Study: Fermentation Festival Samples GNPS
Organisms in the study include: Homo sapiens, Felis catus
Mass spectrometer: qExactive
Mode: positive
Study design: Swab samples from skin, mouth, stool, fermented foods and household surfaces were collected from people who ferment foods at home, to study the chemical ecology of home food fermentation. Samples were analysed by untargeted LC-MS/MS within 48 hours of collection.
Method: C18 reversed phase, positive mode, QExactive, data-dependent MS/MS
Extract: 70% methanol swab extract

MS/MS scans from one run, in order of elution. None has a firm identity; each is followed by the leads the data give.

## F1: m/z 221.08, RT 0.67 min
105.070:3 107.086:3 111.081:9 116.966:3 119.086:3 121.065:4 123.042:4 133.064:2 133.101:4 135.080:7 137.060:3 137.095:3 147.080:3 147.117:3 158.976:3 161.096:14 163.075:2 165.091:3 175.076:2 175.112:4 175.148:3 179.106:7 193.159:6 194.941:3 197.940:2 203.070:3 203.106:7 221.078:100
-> Small ions: 135.080 C9H11O+, 133.101 C10H13+, 121.065 C8H9O+, 119.086 C9H11+, 111.081 C7H11O+, 107.086 C8H11+, 105.070 C8H9+. No formula scored well. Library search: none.

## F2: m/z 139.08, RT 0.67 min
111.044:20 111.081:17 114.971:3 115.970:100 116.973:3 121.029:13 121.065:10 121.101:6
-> No formula scored well. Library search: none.

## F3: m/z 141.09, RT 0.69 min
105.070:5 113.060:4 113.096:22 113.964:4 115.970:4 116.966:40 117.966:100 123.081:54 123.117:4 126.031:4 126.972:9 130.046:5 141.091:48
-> Small ions: 123.081 C8H11O+, 113.096 C7H13O+. No formula scored well. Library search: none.

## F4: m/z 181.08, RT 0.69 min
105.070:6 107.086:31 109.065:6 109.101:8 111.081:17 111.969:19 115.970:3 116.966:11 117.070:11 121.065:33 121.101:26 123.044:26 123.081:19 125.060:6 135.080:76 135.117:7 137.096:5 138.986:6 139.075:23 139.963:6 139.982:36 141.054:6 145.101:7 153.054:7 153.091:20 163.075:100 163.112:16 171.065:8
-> Small ions: 117.070 C9H9+, 107.086 C8H11+, 105.070 C8H9+. No formula scored well. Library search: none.

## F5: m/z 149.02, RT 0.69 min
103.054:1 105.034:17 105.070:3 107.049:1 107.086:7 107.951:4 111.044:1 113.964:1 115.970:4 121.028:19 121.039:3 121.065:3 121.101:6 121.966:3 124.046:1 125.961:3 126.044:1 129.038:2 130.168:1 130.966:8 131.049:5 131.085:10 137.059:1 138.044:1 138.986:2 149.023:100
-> No formula scored well. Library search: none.

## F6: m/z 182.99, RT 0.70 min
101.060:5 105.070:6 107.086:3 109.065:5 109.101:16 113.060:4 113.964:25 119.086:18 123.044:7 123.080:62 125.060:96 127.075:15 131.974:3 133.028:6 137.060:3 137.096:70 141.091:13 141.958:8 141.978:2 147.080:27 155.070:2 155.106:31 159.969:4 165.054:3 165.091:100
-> Reads as inorganic or metal-containing ion. This scan alone may not settle the call. (p = 0.77)

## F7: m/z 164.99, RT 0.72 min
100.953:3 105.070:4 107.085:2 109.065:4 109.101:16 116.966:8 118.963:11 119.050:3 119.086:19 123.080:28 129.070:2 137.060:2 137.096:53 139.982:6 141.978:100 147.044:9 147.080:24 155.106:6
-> No formula scored well. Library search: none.

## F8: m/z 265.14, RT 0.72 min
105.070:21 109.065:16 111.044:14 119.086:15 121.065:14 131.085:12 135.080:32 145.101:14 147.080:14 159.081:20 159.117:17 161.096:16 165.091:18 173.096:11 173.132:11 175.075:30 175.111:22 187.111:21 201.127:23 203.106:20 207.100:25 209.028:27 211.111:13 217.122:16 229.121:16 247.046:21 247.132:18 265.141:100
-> Small ions: 111.044 C6H7O2+, 109.065 C7H9O+. No formula scored well. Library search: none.

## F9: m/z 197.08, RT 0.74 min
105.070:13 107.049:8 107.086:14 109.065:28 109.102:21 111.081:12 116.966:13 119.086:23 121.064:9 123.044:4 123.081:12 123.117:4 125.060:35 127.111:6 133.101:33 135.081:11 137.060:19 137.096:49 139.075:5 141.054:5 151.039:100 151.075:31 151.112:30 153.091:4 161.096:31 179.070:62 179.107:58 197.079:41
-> Small ions: 137.096 C9H13O+, 135.081 C9H11O+, 125.060 C7H9O2+, 123.081 C8H11O+, 119.086 C9H11+, 111.081 C7H11O+, 109.102 C8H13+, 109.065 C7H9O+, 107.086 C8H11+, 107.049 C7H7O+, 105.070 C8H9+. No formula scored well. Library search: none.

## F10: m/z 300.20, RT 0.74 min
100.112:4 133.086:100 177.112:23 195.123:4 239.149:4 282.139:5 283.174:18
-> No formula scored well. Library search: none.

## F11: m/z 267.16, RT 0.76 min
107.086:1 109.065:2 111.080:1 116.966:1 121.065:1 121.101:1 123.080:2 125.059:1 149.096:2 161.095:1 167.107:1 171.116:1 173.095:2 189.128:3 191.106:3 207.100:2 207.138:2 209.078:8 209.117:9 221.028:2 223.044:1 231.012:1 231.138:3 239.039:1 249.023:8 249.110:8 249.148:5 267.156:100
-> Small ions: 149.096 C10H13O+, 125.059 C7H9O2+, 123.080 C8H11O+, 121.065 C8H9O+, 111.080 C7H11O+, 109.065 C7H9O+, 107.086 C8H11+. No formula scored well. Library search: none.

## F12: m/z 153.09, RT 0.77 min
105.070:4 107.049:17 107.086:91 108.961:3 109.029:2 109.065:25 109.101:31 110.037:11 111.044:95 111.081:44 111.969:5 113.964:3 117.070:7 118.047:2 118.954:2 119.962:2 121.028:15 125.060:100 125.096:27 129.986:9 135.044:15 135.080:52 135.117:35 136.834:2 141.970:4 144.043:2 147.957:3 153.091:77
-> Small ions: 135.080 C9H11O+, 125.096 C8H13O+, 125.060 C7H9O2+, 111.081 C7H11O+, 111.044 C6H7O2+, 109.101 C8H13+, 109.065 C7H9O+, 107.086 C8H11+, 107.049 C7H7O+. No formula scored well. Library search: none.

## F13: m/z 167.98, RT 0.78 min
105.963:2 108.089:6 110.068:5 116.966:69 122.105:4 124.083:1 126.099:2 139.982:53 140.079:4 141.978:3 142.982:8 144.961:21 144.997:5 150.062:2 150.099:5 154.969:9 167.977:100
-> Reads as inorganic or metal-containing ion. (p = 0.80)

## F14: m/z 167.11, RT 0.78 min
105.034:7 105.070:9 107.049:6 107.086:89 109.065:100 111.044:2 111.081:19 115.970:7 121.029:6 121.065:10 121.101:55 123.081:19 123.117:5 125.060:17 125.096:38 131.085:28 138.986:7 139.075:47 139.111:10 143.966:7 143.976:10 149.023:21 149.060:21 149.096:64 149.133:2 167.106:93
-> No formula scored well. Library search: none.

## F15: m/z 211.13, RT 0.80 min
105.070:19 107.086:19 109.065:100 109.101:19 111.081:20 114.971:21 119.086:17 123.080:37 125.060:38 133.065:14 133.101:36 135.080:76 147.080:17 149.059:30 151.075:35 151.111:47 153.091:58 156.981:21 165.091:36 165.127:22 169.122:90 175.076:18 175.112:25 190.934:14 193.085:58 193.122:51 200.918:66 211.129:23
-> Small ions: 169.122 C10H17O2+, 135.080 C9H11O+. No formula scored well. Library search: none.

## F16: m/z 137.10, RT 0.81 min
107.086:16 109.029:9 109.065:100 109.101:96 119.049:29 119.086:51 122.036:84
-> No formula scored well. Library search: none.

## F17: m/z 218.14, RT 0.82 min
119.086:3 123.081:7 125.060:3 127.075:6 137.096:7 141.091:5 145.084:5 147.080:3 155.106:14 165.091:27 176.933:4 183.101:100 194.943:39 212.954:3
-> Small ions: 155.106 C9H15O2+, 141.091 C8H13O2+, 127.075 C7H11O2+. No formula scored well. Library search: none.

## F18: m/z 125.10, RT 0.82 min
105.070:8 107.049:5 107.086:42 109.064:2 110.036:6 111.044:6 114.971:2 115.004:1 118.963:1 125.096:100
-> No formula scored well. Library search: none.

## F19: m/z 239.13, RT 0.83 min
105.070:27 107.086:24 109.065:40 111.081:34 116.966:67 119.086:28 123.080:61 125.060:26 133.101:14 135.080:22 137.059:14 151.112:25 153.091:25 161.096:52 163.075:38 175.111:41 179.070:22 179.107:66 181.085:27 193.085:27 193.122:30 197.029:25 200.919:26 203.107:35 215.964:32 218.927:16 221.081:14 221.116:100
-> Small ions: 133.101 C10H13+, 119.086 C9H11+, 109.065 C7H9O+, 107.086 C8H11+, 105.070 C8H9+. No formula scored well. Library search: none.
